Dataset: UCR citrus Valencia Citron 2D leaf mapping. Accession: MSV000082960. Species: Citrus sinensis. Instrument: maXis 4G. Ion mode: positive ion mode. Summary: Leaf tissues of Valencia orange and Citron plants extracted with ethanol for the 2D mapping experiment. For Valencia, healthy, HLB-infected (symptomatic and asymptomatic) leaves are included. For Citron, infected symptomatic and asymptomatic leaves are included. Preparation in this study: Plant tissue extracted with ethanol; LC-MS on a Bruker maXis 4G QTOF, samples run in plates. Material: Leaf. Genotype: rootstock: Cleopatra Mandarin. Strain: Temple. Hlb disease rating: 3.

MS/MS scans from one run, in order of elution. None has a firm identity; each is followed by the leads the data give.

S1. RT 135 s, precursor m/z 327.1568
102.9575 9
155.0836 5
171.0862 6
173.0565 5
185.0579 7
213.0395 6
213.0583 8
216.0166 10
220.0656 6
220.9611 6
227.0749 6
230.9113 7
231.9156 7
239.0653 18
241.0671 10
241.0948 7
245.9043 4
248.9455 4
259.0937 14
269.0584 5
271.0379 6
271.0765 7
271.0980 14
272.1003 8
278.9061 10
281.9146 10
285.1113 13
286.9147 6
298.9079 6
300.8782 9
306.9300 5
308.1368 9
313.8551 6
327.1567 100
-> Composition C20H23O4+; not identified further. This scan alone may not settle the call.

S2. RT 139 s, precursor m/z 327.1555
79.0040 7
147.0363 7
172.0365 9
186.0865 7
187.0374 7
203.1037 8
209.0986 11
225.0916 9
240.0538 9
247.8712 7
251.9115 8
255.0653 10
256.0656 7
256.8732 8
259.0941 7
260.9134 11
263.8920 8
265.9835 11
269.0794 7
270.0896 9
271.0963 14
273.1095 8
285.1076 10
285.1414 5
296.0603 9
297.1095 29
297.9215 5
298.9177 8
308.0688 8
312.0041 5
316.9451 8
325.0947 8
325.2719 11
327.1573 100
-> Mass differences fit C3H6 to 285.1076, C5H8 to 259.0941.

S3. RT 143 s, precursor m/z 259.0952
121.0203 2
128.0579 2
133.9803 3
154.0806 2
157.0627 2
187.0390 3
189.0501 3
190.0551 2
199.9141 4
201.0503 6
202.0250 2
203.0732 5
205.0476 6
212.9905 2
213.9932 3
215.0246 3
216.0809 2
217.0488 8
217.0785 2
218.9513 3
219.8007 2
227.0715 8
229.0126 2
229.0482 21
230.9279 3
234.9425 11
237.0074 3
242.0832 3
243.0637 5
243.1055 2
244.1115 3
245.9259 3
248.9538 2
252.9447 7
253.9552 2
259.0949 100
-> Tentative composition C15H15O4+.

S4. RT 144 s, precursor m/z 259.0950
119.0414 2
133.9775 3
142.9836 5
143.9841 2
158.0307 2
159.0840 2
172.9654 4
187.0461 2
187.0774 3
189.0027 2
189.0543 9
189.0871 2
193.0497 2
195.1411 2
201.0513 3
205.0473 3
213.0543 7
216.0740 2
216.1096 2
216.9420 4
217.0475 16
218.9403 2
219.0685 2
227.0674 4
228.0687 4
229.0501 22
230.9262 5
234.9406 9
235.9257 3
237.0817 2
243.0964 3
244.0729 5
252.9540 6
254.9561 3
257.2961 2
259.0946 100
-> Composition C15H15O4+; not identified further. This scan alone may not settle the call.

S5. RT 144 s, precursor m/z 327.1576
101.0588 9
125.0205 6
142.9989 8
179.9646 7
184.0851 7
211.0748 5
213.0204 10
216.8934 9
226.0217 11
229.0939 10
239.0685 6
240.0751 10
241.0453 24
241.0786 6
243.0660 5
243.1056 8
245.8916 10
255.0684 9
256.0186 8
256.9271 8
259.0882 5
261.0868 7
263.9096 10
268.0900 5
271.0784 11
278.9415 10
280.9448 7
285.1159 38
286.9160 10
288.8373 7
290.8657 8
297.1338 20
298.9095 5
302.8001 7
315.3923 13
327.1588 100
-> Tentative composition C20H23O4+. This scan alone may not settle the call. Much of the strong signal is not assigned to this ion.

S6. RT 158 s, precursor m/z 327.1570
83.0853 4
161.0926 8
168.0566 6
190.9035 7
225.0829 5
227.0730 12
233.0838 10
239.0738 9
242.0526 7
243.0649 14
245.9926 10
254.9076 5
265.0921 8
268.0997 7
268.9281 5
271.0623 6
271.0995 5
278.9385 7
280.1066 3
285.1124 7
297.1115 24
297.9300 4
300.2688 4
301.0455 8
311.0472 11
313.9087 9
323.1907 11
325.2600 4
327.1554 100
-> Composition C20H23O4+; not identified further. This scan alone may not settle the call.

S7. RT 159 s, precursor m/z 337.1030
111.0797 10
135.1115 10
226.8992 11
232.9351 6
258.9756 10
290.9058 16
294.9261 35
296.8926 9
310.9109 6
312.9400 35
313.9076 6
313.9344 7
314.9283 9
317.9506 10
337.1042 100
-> Tentative composition C18H18NaO5+. This scan alone may not settle the call. Much of the strong signal is not assigned to this ion.

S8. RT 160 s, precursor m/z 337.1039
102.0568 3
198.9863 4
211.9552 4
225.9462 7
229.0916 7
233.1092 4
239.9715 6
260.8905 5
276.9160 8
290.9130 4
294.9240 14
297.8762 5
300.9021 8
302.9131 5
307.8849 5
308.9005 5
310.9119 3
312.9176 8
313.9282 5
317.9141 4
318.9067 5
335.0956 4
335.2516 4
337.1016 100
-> Tentative composition C18H18NaO5+. This scan alone may not settle the call.

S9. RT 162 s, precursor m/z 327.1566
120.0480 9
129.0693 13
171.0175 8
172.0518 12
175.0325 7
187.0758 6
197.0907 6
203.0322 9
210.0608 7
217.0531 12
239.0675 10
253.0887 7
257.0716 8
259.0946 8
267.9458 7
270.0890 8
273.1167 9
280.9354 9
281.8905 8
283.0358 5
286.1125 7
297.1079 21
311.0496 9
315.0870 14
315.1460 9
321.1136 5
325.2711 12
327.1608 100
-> Composition C20H23O4+; not identified further. This scan alone may not settle the call.

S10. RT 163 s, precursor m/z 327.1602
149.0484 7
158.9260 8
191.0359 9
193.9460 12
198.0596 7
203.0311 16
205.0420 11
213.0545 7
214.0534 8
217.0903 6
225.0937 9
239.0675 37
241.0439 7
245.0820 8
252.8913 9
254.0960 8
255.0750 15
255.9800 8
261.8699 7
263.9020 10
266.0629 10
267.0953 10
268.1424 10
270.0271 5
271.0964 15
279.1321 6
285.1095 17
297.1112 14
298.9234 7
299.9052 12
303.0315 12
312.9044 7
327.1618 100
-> Tentative composition C20H23O4+.

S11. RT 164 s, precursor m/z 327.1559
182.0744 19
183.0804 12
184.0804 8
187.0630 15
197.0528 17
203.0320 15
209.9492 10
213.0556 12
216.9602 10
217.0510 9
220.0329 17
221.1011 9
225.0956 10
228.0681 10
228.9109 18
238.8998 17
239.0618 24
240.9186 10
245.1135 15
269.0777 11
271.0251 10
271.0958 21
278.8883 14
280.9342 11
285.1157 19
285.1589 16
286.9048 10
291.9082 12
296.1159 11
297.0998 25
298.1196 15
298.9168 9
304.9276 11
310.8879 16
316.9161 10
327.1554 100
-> Composition C20H23O4+; not identified further. This scan alone may not settle the call. Much of the strong signal is not assigned to this ion.

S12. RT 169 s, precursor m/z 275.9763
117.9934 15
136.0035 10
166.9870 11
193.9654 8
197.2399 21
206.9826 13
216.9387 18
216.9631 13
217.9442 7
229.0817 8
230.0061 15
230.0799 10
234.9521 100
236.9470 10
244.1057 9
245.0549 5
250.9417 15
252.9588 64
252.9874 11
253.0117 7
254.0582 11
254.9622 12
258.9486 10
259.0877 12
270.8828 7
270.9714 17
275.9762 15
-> Likely inorganic or metal-containing ion. This scan alone may not settle the call. (p = 0.76)

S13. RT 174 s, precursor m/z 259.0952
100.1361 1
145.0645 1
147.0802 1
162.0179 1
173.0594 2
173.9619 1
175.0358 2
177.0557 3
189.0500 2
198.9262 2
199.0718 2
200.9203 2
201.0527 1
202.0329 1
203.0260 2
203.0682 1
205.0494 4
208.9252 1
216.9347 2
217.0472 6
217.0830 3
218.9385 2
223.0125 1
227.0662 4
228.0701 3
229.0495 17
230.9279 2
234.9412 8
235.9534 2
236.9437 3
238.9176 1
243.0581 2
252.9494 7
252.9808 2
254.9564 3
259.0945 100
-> Composition C15H15O4+; not identified further. This scan alone may not settle the call.

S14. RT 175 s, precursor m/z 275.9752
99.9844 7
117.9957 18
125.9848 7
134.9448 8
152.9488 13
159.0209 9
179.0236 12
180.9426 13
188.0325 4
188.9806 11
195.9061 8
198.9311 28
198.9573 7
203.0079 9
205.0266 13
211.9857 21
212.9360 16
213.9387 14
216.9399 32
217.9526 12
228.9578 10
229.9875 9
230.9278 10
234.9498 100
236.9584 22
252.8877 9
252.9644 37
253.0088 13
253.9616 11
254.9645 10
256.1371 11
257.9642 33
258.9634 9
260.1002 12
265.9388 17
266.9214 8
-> Likely inorganic or metal-containing ion. This scan alone may not settle the call. (p = 0.77)

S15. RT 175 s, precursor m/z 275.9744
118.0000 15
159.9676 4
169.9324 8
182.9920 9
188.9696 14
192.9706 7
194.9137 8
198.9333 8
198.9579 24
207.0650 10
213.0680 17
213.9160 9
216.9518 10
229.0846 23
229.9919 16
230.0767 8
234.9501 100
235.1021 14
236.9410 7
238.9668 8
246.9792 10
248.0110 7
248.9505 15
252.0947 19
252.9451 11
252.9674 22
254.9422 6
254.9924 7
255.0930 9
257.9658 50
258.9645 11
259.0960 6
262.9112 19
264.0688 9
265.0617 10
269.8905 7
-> Likely inorganic or metal-containing ion. This scan alone may not settle the call. (p = 0.75)
